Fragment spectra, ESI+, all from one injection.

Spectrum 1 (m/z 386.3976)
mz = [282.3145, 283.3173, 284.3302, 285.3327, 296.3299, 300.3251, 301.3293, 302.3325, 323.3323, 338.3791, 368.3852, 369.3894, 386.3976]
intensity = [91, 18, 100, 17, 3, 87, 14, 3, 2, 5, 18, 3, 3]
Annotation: Fragment formulas: 338.3791 C23H48N+, 300.3251 C19H42NO+, 284.3302 C19H42N+, 282.3145 C19H40N+. Likely formula C24H51NO2 ([M+H]+, ion C24H52NO2+). RT 9.4 min.

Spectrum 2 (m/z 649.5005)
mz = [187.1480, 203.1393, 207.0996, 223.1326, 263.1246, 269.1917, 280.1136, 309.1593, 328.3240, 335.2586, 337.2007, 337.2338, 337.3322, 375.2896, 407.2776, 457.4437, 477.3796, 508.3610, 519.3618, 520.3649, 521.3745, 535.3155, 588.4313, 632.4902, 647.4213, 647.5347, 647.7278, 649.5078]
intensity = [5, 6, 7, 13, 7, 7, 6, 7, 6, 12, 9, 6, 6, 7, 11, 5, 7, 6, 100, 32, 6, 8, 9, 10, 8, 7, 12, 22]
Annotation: Tentative composition C37H70NaO7+. This scan alone may not settle the call. RT 9.4 min.

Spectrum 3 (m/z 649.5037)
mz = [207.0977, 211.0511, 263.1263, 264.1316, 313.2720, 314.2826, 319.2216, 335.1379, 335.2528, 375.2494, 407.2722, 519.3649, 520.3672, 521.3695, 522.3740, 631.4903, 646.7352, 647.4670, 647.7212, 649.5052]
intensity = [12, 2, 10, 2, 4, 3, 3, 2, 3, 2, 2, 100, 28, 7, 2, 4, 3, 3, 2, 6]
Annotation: Tentative composition C37H70NaO7+. This scan alone may not settle the call. RT 9.4 min.

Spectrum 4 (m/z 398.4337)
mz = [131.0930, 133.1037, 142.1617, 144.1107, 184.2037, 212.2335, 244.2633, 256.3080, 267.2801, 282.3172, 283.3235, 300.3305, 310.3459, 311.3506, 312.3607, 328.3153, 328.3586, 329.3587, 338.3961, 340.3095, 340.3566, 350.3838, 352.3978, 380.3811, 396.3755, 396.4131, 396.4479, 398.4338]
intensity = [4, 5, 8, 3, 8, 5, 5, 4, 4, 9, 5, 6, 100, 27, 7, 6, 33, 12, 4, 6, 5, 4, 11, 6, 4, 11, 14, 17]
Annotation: Tentative composition C26H56NO+. This scan alone may not settle the call. RT 9.5 min.

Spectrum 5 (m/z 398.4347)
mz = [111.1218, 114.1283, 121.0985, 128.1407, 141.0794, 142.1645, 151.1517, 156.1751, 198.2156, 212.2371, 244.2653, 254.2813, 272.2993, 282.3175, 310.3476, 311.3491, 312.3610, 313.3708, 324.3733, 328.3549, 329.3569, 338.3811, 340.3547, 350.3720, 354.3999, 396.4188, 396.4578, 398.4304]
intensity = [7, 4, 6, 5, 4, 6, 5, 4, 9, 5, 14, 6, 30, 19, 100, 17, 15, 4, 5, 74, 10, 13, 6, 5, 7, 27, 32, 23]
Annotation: Tentative composition C26H56NO+. This scan alone may not settle the call. RT 9.5 min.

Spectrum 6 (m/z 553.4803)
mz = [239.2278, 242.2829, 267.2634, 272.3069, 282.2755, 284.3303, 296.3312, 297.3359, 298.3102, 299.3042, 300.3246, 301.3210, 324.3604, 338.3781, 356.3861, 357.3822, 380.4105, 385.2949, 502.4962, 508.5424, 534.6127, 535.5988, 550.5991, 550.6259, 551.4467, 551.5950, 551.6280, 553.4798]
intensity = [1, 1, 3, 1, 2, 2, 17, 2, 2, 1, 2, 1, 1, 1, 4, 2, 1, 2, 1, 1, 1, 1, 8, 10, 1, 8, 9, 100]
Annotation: Tentative composition C32H66NaO5+. Another ion of the same compound would help confirm this. RT 9.6 min.

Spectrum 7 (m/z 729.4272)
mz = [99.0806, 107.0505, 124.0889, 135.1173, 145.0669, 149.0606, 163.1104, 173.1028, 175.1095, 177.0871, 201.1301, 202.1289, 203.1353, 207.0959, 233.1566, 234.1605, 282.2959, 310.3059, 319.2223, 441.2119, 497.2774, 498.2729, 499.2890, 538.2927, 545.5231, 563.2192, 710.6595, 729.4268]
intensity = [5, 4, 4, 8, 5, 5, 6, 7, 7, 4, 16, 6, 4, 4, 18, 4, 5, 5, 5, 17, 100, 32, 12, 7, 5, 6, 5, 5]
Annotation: Fragments with one fitting formula: 173.1028 C6H13N4O2+, 135.1173 C10H15+. No formula scored well. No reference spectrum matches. RT 9.6 min.

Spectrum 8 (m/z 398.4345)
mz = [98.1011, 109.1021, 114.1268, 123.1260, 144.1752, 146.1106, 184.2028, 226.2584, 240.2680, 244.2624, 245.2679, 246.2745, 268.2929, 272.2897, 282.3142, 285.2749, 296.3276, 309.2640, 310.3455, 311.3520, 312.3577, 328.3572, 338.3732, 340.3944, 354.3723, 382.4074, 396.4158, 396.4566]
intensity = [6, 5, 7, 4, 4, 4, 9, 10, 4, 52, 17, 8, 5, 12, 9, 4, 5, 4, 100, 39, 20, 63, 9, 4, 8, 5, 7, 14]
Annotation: Tentative composition C26H56NO+. This scan alone may not settle the call. RT 9.7 min.

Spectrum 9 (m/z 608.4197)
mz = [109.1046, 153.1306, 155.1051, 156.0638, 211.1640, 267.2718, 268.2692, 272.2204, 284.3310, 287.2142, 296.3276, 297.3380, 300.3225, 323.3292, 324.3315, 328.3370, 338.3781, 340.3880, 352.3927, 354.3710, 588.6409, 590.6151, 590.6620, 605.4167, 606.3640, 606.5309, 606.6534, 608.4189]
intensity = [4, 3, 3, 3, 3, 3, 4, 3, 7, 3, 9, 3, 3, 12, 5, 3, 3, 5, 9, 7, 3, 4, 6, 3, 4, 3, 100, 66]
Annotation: Tentative composition C36H60NNaO3P+. Another ion of the same compound would help confirm this. RT 9.7 min.

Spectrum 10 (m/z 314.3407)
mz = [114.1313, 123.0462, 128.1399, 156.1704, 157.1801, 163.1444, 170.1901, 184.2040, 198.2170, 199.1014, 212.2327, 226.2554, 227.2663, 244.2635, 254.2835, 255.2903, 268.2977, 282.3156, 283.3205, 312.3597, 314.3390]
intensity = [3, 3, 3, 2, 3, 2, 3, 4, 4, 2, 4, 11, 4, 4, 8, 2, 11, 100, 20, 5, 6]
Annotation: Mass differences fit CH4O to 282.3156. Candidate ion formulas, none certain: C20H44NO+ (score 0.43, explains 33%). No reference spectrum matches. RT 9.7 min.

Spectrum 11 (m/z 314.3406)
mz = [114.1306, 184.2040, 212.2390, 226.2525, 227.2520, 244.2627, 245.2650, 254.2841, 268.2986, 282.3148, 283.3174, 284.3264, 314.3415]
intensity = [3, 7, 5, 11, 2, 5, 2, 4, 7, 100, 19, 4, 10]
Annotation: Mass differences fit CH4O to 282.3148. Candidate ion formulas, none certain: C20H44NO+ (score 0.49, explains 38%). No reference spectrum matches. RT 9.7 min.

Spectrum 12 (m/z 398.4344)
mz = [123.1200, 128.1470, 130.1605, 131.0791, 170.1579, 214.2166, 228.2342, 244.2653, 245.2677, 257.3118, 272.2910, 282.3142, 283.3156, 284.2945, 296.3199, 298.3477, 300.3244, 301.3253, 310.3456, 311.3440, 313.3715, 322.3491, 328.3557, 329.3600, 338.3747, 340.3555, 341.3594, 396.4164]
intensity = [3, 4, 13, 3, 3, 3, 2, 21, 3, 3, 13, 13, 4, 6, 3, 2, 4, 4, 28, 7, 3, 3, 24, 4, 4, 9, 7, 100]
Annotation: Tentative composition C26H56NO+. This scan alone may not settle the call. RT 9.8 min.

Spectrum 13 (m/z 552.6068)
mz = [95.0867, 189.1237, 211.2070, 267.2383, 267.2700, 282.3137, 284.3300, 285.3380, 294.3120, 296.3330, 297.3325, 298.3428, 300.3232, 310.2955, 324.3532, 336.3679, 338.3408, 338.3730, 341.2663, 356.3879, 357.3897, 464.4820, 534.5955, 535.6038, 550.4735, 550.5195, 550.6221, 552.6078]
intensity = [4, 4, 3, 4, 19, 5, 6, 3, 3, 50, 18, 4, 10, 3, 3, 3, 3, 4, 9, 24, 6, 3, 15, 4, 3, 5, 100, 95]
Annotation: Peaks explained: 534.5955 C37H76N+, 356.3879 C23H50NO+, 296.3330 C20H42N+, 267.2700 C18H35O+. Tentative composition C37H78NO+. RT 9.8 min.

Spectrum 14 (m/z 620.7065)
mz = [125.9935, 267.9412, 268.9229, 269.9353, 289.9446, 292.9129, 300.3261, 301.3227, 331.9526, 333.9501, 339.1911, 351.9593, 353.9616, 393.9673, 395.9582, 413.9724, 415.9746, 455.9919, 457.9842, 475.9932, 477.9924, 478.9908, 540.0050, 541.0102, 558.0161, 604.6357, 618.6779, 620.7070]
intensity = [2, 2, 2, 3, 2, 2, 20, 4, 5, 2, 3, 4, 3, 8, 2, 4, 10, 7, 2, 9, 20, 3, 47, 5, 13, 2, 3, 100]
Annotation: Reads as inorganic or metal-containing ion. RT 9.8 min.

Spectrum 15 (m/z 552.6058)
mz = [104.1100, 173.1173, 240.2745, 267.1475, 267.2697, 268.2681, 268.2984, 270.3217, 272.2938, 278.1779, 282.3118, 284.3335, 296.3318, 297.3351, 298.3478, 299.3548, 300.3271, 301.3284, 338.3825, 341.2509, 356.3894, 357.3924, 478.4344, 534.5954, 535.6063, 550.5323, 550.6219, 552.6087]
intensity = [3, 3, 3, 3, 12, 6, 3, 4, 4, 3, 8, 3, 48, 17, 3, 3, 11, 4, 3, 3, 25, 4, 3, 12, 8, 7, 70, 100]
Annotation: Mass differences fit H2O to 534.5954. Tentative composition C37H78NO+. RT 9.8 min.

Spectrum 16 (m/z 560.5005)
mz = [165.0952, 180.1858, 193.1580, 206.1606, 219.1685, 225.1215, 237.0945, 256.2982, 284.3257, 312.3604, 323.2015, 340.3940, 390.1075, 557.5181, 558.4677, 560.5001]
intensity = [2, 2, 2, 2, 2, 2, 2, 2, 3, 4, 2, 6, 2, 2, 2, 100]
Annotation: Ion formula C34H67NNaO3+; adduct and structure open. Another ion of the same compound would help confirm this. RT 9.9 min.

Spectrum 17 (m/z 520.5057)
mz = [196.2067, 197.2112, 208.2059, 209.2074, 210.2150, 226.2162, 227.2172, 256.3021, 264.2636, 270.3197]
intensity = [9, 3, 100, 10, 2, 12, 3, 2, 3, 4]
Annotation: Tentative composition C34H66NO2+. This scan alone may not settle the call. RT 9.9 min.

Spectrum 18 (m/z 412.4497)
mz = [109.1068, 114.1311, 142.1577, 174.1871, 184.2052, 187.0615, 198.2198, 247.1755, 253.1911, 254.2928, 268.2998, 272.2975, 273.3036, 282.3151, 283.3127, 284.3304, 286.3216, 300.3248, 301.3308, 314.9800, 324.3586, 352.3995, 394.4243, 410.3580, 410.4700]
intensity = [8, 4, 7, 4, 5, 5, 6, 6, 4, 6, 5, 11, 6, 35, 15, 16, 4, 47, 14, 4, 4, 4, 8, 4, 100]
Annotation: Tentative composition C27H58NO+. This scan alone may not settle the call. RT 9.9 min.

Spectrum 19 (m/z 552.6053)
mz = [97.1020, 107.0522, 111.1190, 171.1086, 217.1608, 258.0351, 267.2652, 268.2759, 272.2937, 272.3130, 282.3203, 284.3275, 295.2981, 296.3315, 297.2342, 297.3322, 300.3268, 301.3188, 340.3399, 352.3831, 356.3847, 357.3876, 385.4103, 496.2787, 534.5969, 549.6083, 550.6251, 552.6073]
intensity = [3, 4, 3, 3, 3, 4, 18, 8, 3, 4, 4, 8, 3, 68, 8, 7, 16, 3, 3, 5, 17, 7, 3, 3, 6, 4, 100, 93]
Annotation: Main product ions: 534.5969 C37H76N+, 300.3268 C19H42NO+, 296.3315 C20H42N+. Tentative composition C37H78NO+. RT 9.9 min.

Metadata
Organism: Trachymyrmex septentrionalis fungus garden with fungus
Instrument: maXis
Study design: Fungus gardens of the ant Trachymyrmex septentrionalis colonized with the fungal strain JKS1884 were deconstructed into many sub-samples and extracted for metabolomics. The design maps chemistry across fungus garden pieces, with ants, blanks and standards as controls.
Material: fungus garden
Method: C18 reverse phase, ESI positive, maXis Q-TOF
Extract: dichloromethane-methanol 2:1
Strain: JKS1884
Project: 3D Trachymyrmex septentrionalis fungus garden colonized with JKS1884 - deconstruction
